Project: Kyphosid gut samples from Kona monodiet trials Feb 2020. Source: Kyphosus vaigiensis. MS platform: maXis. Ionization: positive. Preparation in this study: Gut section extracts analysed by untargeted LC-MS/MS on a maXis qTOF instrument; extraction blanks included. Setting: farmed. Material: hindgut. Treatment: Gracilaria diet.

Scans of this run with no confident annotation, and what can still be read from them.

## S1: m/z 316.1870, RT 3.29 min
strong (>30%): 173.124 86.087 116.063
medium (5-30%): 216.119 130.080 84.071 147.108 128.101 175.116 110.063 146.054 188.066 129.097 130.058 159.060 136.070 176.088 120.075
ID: Best ion formula, uncertain: C14H26N3O5+. This scan alone may not settle the call. Much of the strong signal is not assigned to this ion.

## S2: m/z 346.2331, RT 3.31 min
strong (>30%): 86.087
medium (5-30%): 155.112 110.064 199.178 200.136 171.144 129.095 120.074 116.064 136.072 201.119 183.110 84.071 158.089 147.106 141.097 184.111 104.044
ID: Best ion formula, uncertain: C16H32N3O5+. This scan alone may not settle the call. Much of the strong signal is not assigned to this ion.

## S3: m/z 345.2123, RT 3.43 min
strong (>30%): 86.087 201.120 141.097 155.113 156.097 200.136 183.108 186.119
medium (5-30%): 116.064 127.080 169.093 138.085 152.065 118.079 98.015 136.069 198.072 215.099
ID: Composition C15H29N4O5+; not identified further. This scan alone may not settle the call. Much of the strong signal is not assigned to this ion.

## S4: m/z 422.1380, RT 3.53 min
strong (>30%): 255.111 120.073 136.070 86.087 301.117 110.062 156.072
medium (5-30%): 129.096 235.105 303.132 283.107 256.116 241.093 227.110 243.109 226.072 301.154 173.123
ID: Best ion formula, uncertain: C19H24N3O6S+. Confidence 0.87.
Assigned peaks: 226.072 C10H12NO5+ loss of C9H12N2OS; 227.110 C12H19O2S+ loss of C7H5N3O4; 243.109 C15H17NS+•; 255.111 C12H17NO5+•; 283.107 C16H15N2O3+ loss of C3H9NO3S; 301.117 C16H17N2O4+ loss of C3H7NO2S; 301.154 C17H21N2O3+ loss of C2H3NO3S; 303.132 C16H19N2O4+ loss of C3H5NO2S

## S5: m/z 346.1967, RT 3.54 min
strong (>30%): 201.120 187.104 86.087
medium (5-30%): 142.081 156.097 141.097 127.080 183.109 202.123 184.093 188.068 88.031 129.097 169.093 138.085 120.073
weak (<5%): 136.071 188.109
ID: Composition C15H28N3O6+; not identified further. This scan alone may not settle the call.

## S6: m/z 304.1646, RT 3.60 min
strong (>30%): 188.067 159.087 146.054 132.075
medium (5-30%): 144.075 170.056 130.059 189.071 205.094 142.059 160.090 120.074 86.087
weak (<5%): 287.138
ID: Best ion formula, uncertain: C16H22N3O3+. This scan alone may not settle the call. Much of the strong signal is not assigned to this ion.

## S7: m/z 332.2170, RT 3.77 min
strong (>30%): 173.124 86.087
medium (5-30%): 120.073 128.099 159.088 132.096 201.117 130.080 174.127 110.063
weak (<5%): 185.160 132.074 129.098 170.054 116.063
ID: Best ion formula, uncertain: C15H30N3O5+. This scan alone may not settle the call. Much of the strong signal is not assigned to this ion.

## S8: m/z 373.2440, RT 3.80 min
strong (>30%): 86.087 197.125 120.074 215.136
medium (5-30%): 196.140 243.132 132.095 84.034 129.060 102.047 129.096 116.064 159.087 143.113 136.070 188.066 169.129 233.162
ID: Composition C17H33N4O5+; not identified further. This scan alone may not settle the call. Much of the strong signal is not assigned to this ion.

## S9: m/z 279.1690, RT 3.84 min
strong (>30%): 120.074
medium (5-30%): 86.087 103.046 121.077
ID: Best ion formula, uncertain: C15H23N2O3+. This scan alone may not settle the call. Much of the strong signal is not assigned to this ion.

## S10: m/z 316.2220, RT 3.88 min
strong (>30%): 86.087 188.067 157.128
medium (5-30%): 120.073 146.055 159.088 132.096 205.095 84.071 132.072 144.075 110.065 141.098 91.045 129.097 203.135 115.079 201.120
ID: Best ion formula, uncertain: C15H30N3O4+. This scan alone may not settle the call. Much of the strong signal is not assigned to this ion.

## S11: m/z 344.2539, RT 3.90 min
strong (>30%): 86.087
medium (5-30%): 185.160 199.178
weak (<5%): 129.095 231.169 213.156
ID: Best ion formula, uncertain: C17H34N3O4+. This scan alone may not settle the call. Much of the strong signal is not assigned to this ion.

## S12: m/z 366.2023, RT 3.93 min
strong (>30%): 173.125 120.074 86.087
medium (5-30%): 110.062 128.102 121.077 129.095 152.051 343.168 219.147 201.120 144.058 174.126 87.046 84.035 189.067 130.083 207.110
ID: Best ion formula, uncertain: C18H28N3O5+. This scan alone may not settle the call. Much of the strong signal is not assigned to this ion.

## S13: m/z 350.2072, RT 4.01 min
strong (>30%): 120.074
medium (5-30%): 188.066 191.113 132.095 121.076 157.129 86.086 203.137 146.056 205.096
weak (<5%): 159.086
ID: Composition C18H28N3O4+; not identified further. This scan alone may not settle the call. Much of the strong signal is not assigned to this ion.

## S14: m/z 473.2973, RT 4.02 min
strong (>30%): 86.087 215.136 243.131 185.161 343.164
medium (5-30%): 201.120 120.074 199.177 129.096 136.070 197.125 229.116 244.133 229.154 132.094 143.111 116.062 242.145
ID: Composition C22H41N4O7+; not identified further. This scan alone may not settle the call. Much of the strong signal is not assigned to this ion.

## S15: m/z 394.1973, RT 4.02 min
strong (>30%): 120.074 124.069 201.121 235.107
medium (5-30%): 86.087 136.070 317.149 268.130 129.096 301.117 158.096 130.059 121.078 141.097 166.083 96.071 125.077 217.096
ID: Composition C19H28N3O6+; not identified further. This scan alone may not settle the call. Much of the strong signal is not assigned to this ion.
